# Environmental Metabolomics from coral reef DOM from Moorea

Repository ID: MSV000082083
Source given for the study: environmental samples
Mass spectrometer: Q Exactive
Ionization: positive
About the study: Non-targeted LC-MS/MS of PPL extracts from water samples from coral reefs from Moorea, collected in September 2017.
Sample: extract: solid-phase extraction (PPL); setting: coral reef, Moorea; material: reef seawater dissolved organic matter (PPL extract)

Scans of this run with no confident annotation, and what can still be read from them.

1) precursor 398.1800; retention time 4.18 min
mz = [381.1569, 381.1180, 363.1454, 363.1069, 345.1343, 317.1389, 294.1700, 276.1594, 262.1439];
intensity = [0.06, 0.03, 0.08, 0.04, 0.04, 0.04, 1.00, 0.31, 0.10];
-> Ion formula probably C19H28NO8+. A better scan would help confirm this.
Peak assignments: 262.1439: C15H20NO3+; 276.1594: C16H22NO3+; 294.1700: C16H24NO4+; 345.1343: C19H21O6+ (loss of 2 H2O + NH3); 363.1454: C19H23O7+ (loss of H2O + NH3)

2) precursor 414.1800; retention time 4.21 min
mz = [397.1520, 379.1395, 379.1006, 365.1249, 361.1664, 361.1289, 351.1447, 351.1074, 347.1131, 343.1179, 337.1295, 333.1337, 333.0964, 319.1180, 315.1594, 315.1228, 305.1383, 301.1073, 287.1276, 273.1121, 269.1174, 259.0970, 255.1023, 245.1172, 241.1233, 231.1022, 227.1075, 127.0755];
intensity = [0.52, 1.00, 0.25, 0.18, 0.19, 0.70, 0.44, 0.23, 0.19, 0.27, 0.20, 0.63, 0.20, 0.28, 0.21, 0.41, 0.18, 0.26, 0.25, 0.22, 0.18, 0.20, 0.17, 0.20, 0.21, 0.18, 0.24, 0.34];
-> Likely metal adduct ion.

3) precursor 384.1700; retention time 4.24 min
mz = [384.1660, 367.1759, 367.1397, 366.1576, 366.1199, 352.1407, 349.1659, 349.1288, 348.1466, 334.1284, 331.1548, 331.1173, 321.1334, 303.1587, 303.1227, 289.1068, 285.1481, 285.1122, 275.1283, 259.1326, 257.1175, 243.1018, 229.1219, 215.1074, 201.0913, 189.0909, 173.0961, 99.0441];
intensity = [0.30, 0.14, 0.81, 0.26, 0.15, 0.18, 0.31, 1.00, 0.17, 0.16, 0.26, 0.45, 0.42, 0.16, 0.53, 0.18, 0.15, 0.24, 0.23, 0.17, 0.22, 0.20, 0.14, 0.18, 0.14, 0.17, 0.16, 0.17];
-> Likely metal adduct ion.

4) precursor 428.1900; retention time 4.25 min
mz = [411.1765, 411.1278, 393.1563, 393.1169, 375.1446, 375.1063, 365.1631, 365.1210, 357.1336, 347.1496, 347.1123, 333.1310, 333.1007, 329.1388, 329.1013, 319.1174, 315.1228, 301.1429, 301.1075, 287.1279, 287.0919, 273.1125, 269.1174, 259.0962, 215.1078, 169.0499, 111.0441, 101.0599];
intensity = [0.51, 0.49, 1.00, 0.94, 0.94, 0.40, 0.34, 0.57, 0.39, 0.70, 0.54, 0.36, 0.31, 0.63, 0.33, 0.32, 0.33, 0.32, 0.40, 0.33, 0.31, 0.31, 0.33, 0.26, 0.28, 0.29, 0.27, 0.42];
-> Ion C20H30NO9+, likely [M+NH4]+ of C20H26O9; structure open.
Peak assignments: 101.0599: C5H9O2+; 111.0441: C6H7O2+; 169.0499: C8H9O4+; 215.1078: C14H15O2+; 269.1174: C17H17O3+; 287.1279: C17H19O4+; 301.1075: C17H17O5+; 301.1429: C18H21O4+; 315.1228: C18H19O5+; 319.1174: C17H19O6+; 329.1013: C18H17O6+ (loss of C2H13NO3); 329.1388: C19H21O5+ (loss of CH9NO4); 347.1123: C18H19O7+ (loss of C2H11NO2); 347.1496: C19H23O6+ (loss of CH7NO3); 357.1336: C20H21O6+ (loss of H9NO3); 375.1446: C20H23O7+ (loss of 2 H2O + NH3)

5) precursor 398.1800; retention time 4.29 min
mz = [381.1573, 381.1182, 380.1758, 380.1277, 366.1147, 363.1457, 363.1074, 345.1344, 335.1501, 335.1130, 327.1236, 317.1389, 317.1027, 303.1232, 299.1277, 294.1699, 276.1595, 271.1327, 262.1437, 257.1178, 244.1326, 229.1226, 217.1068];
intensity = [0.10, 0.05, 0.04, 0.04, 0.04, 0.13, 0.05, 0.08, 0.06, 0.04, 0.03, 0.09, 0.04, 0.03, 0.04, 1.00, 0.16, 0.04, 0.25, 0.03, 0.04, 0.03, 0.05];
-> Ion formula probably C19H28NO8+. A better scan would help confirm this.
Peak assignments: 217.1068: C10H17O5+; 262.1437: C15H20NO3+; 276.1595: C16H22NO3+; 294.1699: C16H24NO4+; 299.1277: C18H19O4+ (loss of CH9NO4); 317.1027: C17H17O6+ (loss of C2H11NO2); 317.1389: C18H21O5+ (loss of CH7NO3); 335.1130: C17H19O7+ (loss of C2H9NO); 335.1501: C18H23O6+ (loss of CH5NO2); 345.1344: C19H21O6+ (loss of 2 H2O + NH3)

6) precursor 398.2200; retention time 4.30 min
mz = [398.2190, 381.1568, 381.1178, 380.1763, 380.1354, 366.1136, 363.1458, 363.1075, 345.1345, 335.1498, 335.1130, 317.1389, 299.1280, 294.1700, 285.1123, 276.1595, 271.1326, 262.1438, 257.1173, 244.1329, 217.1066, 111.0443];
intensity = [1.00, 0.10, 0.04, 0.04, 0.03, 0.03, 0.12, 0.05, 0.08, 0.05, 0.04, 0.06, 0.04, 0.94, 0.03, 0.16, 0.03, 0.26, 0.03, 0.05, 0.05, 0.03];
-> Ion C20H32NO7+, likely [M+H]+ of C20H31NO7; structure open.
Peak assignments: 217.1066: C10H17O5+; 262.1438: C15H20NO3+; 276.1595: C16H22NO3+; 294.1700: C16H24NO4+; 299.1280: C18H19O4+ (loss of C2H13NO3); 317.1389: C18H21O5+ (loss of C2H11NO2); 335.1498: C18H23O6+ (loss of C2H9NO); 398.2190: C20H32NO7+ (precursor)

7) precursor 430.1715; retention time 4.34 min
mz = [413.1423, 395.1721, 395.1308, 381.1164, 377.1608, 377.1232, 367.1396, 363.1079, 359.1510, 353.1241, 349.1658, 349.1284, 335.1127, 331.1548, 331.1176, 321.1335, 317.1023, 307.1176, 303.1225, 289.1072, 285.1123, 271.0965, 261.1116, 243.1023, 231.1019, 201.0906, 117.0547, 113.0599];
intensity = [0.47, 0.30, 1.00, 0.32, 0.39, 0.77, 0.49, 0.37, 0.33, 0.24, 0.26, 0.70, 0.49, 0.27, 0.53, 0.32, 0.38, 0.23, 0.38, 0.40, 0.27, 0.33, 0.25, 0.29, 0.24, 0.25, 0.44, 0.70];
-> Ion C19H28NO10+, likely [M+NH4]+ of C19H24O10; structure open.
Peak assignments: 113.0599: C6H9O2+; 117.0547: C5H9O3+; 201.0906: C13H13O2+; 231.1019: C14H15O3+; 261.1116: C15H17O4+; 271.0965: C16H15O4+; 285.1123: C17H17O4+; 289.1072: C16H17O5+; 303.1225: C17H19O5+; 307.1176: C16H19O6+; 317.1023: C17H17O6+; 321.1335: C17H21O6+; 331.1176: C18H19O6+ (loss of CH9NO4); 335.1127: C17H19O7+ (loss of C2H9NO3); 349.1284: C18H21O7+ (loss of CH7NO3); 353.1241: C17H21O8+ (loss of C2H7NO2); 363.1079: C18H19O8+ (loss of CH9NO2); 367.1396: C18H23O8+ (loss of CH5NO2); 377.1232: C19H21O8+ (loss of 2 H2O + NH3)

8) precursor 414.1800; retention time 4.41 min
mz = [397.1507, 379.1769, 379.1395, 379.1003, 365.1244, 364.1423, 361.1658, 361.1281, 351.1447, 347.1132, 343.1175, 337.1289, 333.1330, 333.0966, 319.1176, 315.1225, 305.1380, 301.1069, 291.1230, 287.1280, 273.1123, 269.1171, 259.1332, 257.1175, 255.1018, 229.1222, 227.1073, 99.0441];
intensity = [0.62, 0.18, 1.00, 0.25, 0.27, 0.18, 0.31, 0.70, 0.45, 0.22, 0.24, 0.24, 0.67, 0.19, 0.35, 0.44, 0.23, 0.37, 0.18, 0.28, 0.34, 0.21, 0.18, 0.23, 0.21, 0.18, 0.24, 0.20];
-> Likely metal adduct ion.

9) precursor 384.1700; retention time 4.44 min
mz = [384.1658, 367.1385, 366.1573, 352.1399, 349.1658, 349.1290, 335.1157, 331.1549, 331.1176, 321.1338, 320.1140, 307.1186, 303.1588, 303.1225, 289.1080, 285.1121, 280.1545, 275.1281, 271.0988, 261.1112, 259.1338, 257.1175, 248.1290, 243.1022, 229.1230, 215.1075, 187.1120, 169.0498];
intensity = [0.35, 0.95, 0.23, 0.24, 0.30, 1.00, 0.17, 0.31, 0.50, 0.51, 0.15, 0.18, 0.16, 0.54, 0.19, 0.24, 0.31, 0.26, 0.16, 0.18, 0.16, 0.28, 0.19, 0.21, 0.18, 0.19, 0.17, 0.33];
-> Likely metal adduct ion.

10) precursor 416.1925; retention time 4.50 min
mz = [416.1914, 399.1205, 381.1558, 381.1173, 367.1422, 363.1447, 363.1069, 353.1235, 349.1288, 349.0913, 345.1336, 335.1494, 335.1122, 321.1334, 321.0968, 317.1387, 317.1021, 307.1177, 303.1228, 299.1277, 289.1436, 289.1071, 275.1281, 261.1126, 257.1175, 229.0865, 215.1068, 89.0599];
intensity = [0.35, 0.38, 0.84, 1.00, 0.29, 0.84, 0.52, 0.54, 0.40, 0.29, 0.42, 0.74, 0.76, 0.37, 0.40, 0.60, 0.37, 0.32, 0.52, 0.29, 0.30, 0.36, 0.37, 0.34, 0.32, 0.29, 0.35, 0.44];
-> Ion C19H30NO9+, likely [M+NH4]+ of C19H26O9; structure open.
Peak assignments: 89.0599: C4H9O2+; 215.1068: C14H15O2+; 257.1175: C16H17O3+; 275.1281: C16H19O4+; 289.1071: C16H17O5+; 289.1436: C17H21O4+; 299.1277: C18H19O4+; 303.1228: C17H19O5+; 307.1177: C16H19O6+; 317.1021: C17H17O6+ (loss of C2H13NO3); 317.1387: C18H21O5+ (loss of CH9NO4); 321.0968: C16H17O7+ (loss of C3H13NO2); 321.1334: C17H21O6+ (loss of C2H9NO3); 335.1122: C17H19O7+ (loss of C2H11NO2); 335.1494: C18H23O6+ (loss of CH7NO3); 345.1336: C19H21O6+ (loss of H9NO3); 349.1288: C18H21O7+ (loss of CH9NO2); 353.1235: C17H21O8+ (loss of C2H9NO); 363.1447: C19H23O7+ (loss of 2 H2O + NH3); 381.1558: C19H25O8+ (loss of H2O + NH3); 416.1914: C19H30NO9+ (precursor)

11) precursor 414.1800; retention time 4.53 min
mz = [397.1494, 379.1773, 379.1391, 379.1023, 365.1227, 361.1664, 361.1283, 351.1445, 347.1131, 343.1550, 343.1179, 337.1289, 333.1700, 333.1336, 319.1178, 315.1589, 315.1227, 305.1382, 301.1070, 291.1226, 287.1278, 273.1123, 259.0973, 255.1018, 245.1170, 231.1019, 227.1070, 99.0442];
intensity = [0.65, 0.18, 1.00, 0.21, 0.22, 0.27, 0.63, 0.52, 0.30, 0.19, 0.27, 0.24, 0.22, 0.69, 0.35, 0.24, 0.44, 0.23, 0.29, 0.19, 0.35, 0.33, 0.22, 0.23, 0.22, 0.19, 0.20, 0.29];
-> Likely metal adduct ion.

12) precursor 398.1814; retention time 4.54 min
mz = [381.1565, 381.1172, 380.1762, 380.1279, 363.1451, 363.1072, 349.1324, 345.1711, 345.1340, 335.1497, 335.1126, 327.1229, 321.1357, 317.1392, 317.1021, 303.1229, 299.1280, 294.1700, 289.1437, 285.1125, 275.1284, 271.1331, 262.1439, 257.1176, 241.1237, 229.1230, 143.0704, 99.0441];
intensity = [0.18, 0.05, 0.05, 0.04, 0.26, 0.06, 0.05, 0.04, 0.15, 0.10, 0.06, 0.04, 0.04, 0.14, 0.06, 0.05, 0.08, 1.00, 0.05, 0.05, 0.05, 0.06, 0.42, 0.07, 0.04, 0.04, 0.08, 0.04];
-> Losses from the precursor: H2O + NH3 to 363.1451. Candidate ion formulas, none certain: C19H28NO8+ (80% of fragment height). Top candidate: [M+NH4]+ of C19H24O8. If C19H28NO8+: fragments: 363.1451 C19H23O7+, 345.1340 C19H21O6+, 335.1497 C18H23O6+, 335.1126 C17H19O7+, 317.1392 C18H21O5+, 317.1021 C17H17O6+, 303.1229 C17H19O5+, 299.1280 C18H19O4+, 294.1700 C16H24NO4+, 289.1437 C17H21O4+, 285.1125 C17H17O4+, 275.1284 C16H19O4+, 271.1331 C17H19O3+, 262.1439 C15H20NO3+, 257.1176 C16H17O3+, 229.1230 C15H17O2+, 143.0704 C7H11O3+. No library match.

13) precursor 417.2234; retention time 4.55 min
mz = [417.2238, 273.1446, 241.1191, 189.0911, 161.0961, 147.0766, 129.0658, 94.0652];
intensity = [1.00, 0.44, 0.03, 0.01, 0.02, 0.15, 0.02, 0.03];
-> Candidate ion formulas, none certain: C19H33N2O8+ (90% of fragment height). Top candidate: [M+H]+ of C19H32N2O8. If C19H33N2O8+: fragment formulas: 273.1446 C12H21N2O5+, 241.1191 C11H17N2O4+, 161.0961 C11H13O+, 147.0766 C5H11N2O3+, 129.0658 C5H9N2O2+, 94.0652 C6H8N+. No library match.

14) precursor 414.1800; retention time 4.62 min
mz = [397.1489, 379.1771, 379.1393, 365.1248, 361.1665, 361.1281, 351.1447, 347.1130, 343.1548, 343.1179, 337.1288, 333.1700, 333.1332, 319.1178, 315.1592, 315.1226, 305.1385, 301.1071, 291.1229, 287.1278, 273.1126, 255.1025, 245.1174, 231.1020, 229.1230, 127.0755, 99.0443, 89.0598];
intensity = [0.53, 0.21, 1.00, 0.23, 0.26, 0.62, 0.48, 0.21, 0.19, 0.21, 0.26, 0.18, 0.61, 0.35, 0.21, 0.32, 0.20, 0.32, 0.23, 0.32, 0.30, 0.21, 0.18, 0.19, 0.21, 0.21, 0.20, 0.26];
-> Likely metal adduct ion.

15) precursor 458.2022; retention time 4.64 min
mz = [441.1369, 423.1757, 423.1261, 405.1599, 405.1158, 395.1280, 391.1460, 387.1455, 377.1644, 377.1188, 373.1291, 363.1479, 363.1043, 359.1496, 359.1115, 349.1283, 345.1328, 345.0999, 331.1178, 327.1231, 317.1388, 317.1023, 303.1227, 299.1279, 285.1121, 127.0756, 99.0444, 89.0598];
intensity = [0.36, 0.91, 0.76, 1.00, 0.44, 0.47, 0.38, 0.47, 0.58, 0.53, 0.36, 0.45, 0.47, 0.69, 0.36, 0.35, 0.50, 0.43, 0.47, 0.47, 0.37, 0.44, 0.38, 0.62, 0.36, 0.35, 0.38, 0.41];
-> Composition C21H32NO10+; not identified further. A better scan would help confirm this.

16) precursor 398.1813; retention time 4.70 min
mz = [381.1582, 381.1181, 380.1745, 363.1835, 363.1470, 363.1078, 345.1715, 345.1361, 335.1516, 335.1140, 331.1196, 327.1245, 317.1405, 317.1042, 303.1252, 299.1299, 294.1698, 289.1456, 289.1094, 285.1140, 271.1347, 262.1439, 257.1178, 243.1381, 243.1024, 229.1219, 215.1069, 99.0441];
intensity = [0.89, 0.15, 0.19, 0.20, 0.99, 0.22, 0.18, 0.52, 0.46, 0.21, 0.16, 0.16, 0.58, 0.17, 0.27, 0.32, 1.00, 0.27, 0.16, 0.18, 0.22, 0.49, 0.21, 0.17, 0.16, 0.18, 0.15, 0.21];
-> Ion formula probably C19H28NO8+. This ion alone may not settle the call.

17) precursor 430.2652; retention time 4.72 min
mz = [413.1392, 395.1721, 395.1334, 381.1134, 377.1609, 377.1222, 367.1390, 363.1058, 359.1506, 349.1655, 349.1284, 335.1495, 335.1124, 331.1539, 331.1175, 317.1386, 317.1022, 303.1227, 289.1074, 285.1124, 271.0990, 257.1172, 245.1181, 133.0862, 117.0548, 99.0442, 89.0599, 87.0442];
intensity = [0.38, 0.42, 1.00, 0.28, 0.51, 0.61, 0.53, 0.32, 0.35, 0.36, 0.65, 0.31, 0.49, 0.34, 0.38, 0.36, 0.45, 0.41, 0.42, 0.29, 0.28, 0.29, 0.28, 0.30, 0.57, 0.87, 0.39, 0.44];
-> Composition C18H40NO10+; not identified further. A better scan would help confirm this. Much of the strong signal is not assigned to this ion.

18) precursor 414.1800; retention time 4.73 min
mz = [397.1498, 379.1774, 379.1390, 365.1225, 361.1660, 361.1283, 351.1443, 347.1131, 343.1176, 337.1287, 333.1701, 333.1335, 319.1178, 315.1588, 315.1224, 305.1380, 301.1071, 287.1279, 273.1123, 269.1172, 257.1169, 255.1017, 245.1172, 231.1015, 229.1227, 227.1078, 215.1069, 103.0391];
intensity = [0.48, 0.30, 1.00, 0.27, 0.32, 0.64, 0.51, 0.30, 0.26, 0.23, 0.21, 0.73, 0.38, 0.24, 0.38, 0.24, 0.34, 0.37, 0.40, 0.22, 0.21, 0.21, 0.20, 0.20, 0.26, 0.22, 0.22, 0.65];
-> Likely metal adduct ion.

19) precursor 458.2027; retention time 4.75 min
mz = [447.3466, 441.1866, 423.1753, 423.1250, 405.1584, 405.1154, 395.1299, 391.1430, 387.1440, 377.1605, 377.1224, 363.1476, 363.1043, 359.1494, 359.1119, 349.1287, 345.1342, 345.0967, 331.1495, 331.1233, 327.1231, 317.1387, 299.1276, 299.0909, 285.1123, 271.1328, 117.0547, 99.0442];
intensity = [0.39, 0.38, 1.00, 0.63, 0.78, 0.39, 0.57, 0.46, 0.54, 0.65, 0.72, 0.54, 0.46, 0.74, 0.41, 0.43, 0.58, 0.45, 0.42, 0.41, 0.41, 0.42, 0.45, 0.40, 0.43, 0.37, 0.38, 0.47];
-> Ion C21H32NO10+, likely [M+NH4]+ of C21H28O10; structure open.
